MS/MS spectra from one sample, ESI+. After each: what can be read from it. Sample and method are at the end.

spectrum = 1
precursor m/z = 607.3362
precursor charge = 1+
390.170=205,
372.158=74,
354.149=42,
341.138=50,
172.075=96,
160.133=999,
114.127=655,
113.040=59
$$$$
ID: Fragments with one fitting formula: 160.133 C8H18NO2+, 114.127 C7H16N+. Observed at 8.4 min.

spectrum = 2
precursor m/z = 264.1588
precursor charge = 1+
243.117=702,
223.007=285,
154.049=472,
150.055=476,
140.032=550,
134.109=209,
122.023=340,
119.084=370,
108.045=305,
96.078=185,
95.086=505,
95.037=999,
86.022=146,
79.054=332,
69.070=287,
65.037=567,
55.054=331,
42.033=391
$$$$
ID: C15H22NO3+; most likely C15H21NO3 as [M+H]+. No structure assigned. Observed at 8.4 min.
Fragment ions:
- 154.049 C7H8NO3+ (C8H14 lost)
- 150.055 C8H8NO2+ (C7H14O lost)
- 134.109 C10H14+•
- 122.023 C6H4NO2+ (C9H18O lost)
- 108.045 C6H6NO+ (C9H16O2 lost)
- 95.086 C7H11+ (C8H11NO3 lost)
- 95.037 C5H5NO+•
- 79.054 C6H7+ (C9H15NO3 lost)
- 69.070 C5H9+ (C10H13NO3 lost)
- 55.054 C4H7+
- 42.033 C2H4N+
Candidates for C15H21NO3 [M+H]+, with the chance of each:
- Pyridoxatin, C=CC1CC(C)CC(C)C1c1c(O)ccn(O)c1=O: 19%
- C=CC1CC(C)CC(C)C1c1c(O)n(O)ccc1=O: 3%
- not listed: 78%

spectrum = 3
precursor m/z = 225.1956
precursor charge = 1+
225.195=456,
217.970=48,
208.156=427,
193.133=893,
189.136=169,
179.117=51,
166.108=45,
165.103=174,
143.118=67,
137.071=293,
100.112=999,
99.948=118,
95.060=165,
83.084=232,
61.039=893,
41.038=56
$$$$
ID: Likely Dicyclohexylurea, O=C(NC1CCCCC1)NC1CCCCC1 (C13H24N2O, [M+H]+). Observed at 8.4 min.

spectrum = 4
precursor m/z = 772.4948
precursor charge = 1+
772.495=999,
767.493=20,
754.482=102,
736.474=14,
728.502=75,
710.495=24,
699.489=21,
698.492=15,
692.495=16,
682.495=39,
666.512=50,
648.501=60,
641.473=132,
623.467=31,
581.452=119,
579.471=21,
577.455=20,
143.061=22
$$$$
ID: Neutral losses: H2O to 754.482, 2 H2O to 736.474, C2H2O3 to 698.492. Observed at 8.9 min.

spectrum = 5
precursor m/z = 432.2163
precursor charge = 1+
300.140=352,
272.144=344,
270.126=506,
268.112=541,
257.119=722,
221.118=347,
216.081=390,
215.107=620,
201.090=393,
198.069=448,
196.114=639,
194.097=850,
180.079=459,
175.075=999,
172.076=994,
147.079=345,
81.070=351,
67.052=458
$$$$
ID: Tentative composition C27H30NO4+. Observed at 9.0 min.
Fragment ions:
- 270.126 C20H16N+ (C7H14O4 lost)
- 268.112 C20H14N+ (C7H16O4 lost)
- 257.119 C19H15N+•
- 216.081 C16H10N+
- 215.107 C14H15O2+
- 201.090 C13H13O2+
- 194.097 C14H12N+
- 175.075 C11H11O2+
- 172.076 C11H10NO+
- 147.079 C10H11O+
- 81.070 C6H9+

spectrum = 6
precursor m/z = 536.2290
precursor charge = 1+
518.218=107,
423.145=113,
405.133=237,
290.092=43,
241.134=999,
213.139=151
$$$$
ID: Tentatively Asperlicin, CC(C)CC1NC2N(C1=O)c1ccccc1C2(O)CC1NC(=O)c2ccccc2-n2c1nc1ccccc1c2=O or a related isomer (C31H29N5O4, [M+H]+). Likely class: Pyrimidodiazepines. Observed at 9.0 min.
Fragment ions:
- 518.218 C31H28N5O3+ (H2O lost)
- 423.145 C25H19N4O3+ (C6H11NO lost)
- 405.133 C25H17N4O2+ (C6H13NO2 lost)
- 290.092 C17H12N3O2+
- 241.134 C15H17N2O+
- 213.139 C14H17N2+
Candidates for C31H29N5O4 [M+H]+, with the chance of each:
- Asperlicin, CC(C)CC1NC2N(C1=O)c1ccccc1C2(O)CC1NC(=O)c2ccccc2-n2c1nc1ccccc1c2=O: 69%
- CC(C)CC1NC2(O)C(CC3NC(=O)c4ccccc4-n4c3nc3ccccc3c4=O)c3ccccc3N2C1=O: 4%
- not listed: 27%

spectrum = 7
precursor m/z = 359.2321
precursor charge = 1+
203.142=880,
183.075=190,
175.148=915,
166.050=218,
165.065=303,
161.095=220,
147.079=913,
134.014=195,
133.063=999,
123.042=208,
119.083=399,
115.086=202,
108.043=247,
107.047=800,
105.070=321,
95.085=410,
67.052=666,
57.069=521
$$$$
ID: Fragments with one fitting formula: 115.086 C5H11N2O+, 105.070 C8H9+. Observed at 9.1 min.

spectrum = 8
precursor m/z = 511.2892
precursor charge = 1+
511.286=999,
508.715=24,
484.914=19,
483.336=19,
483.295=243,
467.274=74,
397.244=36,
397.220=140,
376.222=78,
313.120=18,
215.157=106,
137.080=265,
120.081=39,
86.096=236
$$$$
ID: Tentative composition C26H40N4NaO5+. Another ion of the same compound would help confirm this. Observed at 9.1 min.
Fragment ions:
- 511.286 C26H40N4NaO5+ precursor
- 483.295 C25H40N4NaO4+ (CO lost)
- 467.274 C25H38N3NaO4+•
- 397.244 C19H33N4O5+ (C7H7Na lost)
- 397.220 C20H30N4NaO3+ (C6H10O2 lost)
- 376.222 C20H30N3O4+ (C6H10NNaO lost)
- 120.081 C8H10N+
- 86.096 C5H12N+

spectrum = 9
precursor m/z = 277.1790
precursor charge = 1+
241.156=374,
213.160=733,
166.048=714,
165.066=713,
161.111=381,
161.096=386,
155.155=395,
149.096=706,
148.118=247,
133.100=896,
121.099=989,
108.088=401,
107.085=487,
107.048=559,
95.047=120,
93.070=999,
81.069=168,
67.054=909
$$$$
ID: Tentative composition C17H25O3+. Some main peaks are unassigned, so the spectrum may be mixed. Observed at 9.1 min.

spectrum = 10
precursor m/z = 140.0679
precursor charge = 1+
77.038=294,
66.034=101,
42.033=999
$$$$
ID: C5H11NNaO2+; most likely C5H11NO2 as [M+Na]+. No structure assigned. A better scan would help confirm this. Observed at 9.2 min.
Fragment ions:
- 66.034 C4H4N+ (CH7NaO2 lost)
- 42.033 C2H4N+ (C3H7NaO2 lost)

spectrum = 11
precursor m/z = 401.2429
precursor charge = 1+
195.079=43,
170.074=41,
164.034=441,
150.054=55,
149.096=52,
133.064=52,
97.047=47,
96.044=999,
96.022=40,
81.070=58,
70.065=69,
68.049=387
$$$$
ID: Tentative composition C23H33N2O4+. Observed at 9.2 min.
Fragment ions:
- 195.079 C14H11O+
- 164.034 C8H6NO3+
- 150.054 C8H8NO2+
- 149.096 C10H13O+
- 133.064 C9H9O+
- 96.044 C5H6NO+
- 81.070 C6H9+
- 70.065 C4H8N+
- 68.049 C4H6N+

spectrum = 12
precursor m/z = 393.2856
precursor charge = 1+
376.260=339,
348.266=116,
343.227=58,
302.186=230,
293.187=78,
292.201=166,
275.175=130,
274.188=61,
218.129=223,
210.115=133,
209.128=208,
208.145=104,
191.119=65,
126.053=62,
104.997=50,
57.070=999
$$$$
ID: Likely CC(C)(C)C(=O)Nc1cc(NC(=O)C(C)(C)C)cc(NC(=O)C(C)(C)C)c1 (C21H33N3O3, [M+NH4]+). Observed at 9.3 min.
Fragment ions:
- 376.260 C21H34N3O3+ (NH3 lost)
- 302.186 C19H26O3+•
- 292.201 C16H26N3O2+ (C5H11NO lost)
- 275.175 C16H23N2O2+ (C5H14N2O lost)
- 218.129 C12H16N3O+ (C9H21NO2 lost)
- 210.115 C14H14N2+•
- 209.128 C11H17N2O2+ (C10H20N2O lost)
- 208.145 C13H20O2+•
- 57.070 C4H9+
Candidates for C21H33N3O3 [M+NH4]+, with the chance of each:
- CC(C)(C)C(=O)Nc1cc(NC(=O)C(C)(C)C)cc(NC(=O)C(C)(C)C)c1: 71%
- CC(C)(C)C(=O)Nc1cccc(NC(=O)C(C)(C)C)c1NC(=O)C(C)(C)C: 4%
- not listed: 25%

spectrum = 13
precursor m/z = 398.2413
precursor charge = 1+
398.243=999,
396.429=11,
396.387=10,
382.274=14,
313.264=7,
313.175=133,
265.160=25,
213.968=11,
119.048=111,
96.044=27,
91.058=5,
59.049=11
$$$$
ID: Tentatively CC(C)(C)C(=O)Nc1cc(NC(=O)C(C)(C)C)cc(NC(=O)C(C)(C)C)c1 (C21H33N3O3, [M+Na]+). Another ion of the same compound would help confirm this. Observed at 9.3 min.
Fragment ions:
- 398.243 C21H33N3NaO3+ precursor
- 313.175 C16H24N3NaO2+•
- 119.048 C8H7O+
- 96.044 C5H6NO+
- 59.049 C3H7O+

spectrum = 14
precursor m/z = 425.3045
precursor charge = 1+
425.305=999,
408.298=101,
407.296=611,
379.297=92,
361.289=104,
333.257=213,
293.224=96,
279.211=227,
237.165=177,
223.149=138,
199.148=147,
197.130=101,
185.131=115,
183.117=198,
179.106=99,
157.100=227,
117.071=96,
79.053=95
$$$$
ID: Composition C28H41O3+; not identified further. Observed at 9.3 min.

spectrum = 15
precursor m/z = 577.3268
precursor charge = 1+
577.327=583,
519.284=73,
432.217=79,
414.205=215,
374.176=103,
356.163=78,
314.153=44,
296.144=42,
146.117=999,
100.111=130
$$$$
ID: C34H45N2O6+; most likely C34H44N2O6 as [M+H]+. No structure assigned. Likely class: Naphthopyrans. Observed at 9.4 min.
Fragment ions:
- 577.327 C34H45N2O6+ precursor
- 519.284 C31H39N2O5+ (C3H6O lost)
- 432.217 C27H30NO4+ (C7H15NO2 lost)
- 414.205 C27H28NO3+ (C7H17NO3 lost)
- 356.163 C24H22NO2+
- 314.153 C22H20NO+
- 296.144 C22H18N+
- 146.117 C7H16NO2+
- 100.111 C6H14N+
Candidates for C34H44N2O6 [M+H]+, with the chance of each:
- 14-(N,N-dimethyl-valyloxy)paspalinine, CC(C)C(C(=O)OC1CC2Cc3c([nH]c4ccccc34)C2(C)C2(C)CCC34OC(C(=O)C=C3C12O)C(C)(C)O4)N(C)C: 49%
- CNC(CC(C)C)C(=O)OC1CC2Cc3c([nH]c4ccccc34)C2(C)C2(C)CCC34OC(C(=O)C=C3C12O)C(C)(C)O4 (in silico): 4%
- not listed: 47%

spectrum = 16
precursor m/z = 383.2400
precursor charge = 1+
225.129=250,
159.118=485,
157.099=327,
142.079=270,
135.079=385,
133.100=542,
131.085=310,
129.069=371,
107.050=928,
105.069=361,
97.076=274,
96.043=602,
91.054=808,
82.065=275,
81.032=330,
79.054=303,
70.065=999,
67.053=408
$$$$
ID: Fragments with one fitting formula: 133.100 C10H13+, 131.085 C10H11+, 105.069 C8H9+, 97.076 C5H9N2+, 91.054 C7H7+, 82.065 C5H8N+, 79.054 C6H7+, 70.065 C4H8N+. Commonly read as 91.054 (benzyl or tropylium), 70.065 (proline immonium), though other structures fit. Observed at 9.4 min.

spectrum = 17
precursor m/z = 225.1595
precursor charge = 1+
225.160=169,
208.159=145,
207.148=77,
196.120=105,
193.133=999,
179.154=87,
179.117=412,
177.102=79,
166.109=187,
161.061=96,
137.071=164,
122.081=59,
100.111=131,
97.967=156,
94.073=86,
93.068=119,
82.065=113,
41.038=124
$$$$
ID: C12H21N2O2+; most likely C12H20N2O2 as [M+H]+. No structure assigned. Likely class: Diazines. A better scan would help confirm this. Observed at 9.4 min.
Fragment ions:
- 225.160 C12H21N2O2+ precursor
- 196.120 C10H16N2O2+•
- 193.133 C11H17N2O+ (CH4O lost)
- 179.154 C11H19N2+ (CH2O2 lost)
- 179.117 C10H15N2O+ (C2H6O lost)
- 177.102 C10H13N2O+ (C2H8O lost)
- 166.109 C9H14N2O+•
- 137.071 C7H9N2O+ (C5H12O lost)
- 82.065 C5H8N+ (C7H13NO2 lost)
- 41.038 C3H5+ (C9H16N2O2 lost)
Candidates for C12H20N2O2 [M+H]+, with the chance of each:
- Aspergillic acid, CCC(C)c1cnc(CC(C)C)c(=O)n1O: 37%
- Neoaspergillic acid, CC(C)Cc1ncc(CC(C)C)[n+]([O-])c1O: 4%
- not listed: 59%

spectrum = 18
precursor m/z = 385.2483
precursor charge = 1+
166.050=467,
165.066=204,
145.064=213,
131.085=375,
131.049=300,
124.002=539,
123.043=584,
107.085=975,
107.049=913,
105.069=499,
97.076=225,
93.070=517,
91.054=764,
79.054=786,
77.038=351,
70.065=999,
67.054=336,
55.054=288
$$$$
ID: Tentative composition C23H33N2O3+. A better scan would help confirm this. Observed at 9.6 min.
Fragment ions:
- 166.050 C8H8NO3+
- 165.066 C8H9N2O2+
- 145.064 C10H9O+
- 131.085 C10H11+
- 131.049 C9H7O+
- 123.043 C7H7O2+
- 107.085 C8H11+
- 107.049 C7H7O+
- 105.069 C8H9+
- 97.076 C5H9N2+
- 93.070 C7H9+
- 91.054 C7H7+
- 79.054 C6H7+
- 77.038 C6H5+
- 70.065 C4H8N+
- 67.054 C5H7+
- 55.054 C4H7+

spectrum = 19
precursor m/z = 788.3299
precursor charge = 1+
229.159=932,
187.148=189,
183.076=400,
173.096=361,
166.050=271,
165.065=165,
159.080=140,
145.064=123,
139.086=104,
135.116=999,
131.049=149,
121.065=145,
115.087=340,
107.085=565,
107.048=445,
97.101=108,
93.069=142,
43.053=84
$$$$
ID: Fragments with one fitting formula: 135.116 C10H15+, 121.065 C8H9O+, 115.087 C5H11N2O+, 107.085 C8H11+, 97.101 C7H13+, 93.069 C7H9+. Observed at 9.6 min.

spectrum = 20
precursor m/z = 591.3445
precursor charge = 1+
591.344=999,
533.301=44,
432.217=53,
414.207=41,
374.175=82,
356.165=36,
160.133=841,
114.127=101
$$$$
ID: Fragments with one fitting formula: 160.133 C8H18NO2+, 114.127 C7H16N+. Observed at 9.8 min.

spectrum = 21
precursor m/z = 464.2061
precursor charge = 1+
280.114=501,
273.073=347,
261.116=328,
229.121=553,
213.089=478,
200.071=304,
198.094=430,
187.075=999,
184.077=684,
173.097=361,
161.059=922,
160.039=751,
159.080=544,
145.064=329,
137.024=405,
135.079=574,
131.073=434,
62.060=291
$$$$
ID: Fragments with one fitting formula: 62.060 C2H8NO+. Observed at 9.8 min.

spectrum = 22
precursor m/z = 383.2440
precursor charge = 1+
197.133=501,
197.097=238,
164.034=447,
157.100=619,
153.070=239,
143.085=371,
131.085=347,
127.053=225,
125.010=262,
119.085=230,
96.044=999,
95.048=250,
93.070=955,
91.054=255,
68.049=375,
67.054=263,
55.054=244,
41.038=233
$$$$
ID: Fragments with one fitting formula: 143.085 C11H11+, 131.085 C10H11+, 119.085 C9H11+, 93.070 C7H9+, 91.054 C7H7+, 68.049 C4H6N+, 67.054 C5H7+, 55.054 C4H7+. Commonly read as 91.054 (benzyl or tropylium), though other structures fit. Observed at 9.8 min.

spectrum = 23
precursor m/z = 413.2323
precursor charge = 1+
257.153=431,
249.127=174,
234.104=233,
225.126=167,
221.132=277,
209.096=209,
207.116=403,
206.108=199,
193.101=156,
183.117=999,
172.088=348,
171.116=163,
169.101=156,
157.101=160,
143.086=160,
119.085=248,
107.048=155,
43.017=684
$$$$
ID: Tentative composition C25H33O5+. Observed at 9.9 min.
Fragment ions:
- 257.153 C17H21O2+ (C8H12O3 lost)
- 249.127 C18H17O+ (C7H16O4 lost)
- 234.104 C17H14O+•
- 221.132 C17H17+ (C8H16O5 lost)
- 209.096 C15H13O+
- 207.116 C16H15+
- 206.108 C16H14+•
- 193.101 C15H13+
- 183.117 C14H15+
- 172.088 C12H12O+•
- 171.116 C13H15+
- 169.101 C13H13+
- 157.101 C12H13+
- 143.086 C11H11+
- 119.085 C9H11+
- 107.048 C7H7O+
- 43.017 C2H3O+

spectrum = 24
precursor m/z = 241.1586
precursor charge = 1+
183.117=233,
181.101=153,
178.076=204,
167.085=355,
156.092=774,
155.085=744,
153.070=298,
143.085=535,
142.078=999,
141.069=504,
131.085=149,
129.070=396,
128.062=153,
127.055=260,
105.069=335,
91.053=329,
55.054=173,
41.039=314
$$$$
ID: Tentative composition C17H21O+. Observed at 9.9 min.
Fragment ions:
- 183.117 C14H15+ (C3H6O lost)
- 181.101 C14H13+ (C3H8O lost)
- 167.085 C13H11+ (C4H10O lost)
- 156.092 C12H12+•
- 155.085 C12H11+ (C5H10O lost)
- 153.070 C12H9+ (C5H12O lost)
- 143.085 C11H11+ (C6H10O lost)
- 142.078 C11H10+•
- 141.069 C11H9+ (C6H12O lost)
- 131.085 C10H11+ (C7H10O lost)
- 129.070 C10H9+ (C7H12O lost)
- 128.062 C10H8+•
- 127.055 C10H7+ (C7H14O lost)
- 105.069 C8H9+ (C9H12O lost)
- 55.054 C4H7+ (C13H14O lost)
- 41.039 C3H5+

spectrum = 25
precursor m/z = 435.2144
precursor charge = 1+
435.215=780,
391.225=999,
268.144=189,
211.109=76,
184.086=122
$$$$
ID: C25H32NaO5+; most likely C25H32O5 as [M+Na]+. No structure assigned. Another ion of the same compound would help confirm this. Observed at 10.0 min.
Fragment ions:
- 435.215 C25H32NaO5+ precursor
- 391.225 C24H32NaO3+ (CO2 lost)
- 268.144 C16H21NaO2+•
- 211.109 C13H16NaO+
- 184.086 C11H13NaO+•

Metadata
Organism: Aspergillus section Flavi
Mass spectrometer: Agilent Quadrupole Time-of-Flight LC/MS
Preparation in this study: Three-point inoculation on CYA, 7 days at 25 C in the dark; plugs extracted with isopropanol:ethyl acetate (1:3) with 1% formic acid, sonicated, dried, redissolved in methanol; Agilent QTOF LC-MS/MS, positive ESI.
Sample metadata: extract: isopropanol:ethyl acetate (1:3) with 1% formic acid; medium: Czapek yeast agar (CYA); material: agar culture plugs; time: 7 days
Data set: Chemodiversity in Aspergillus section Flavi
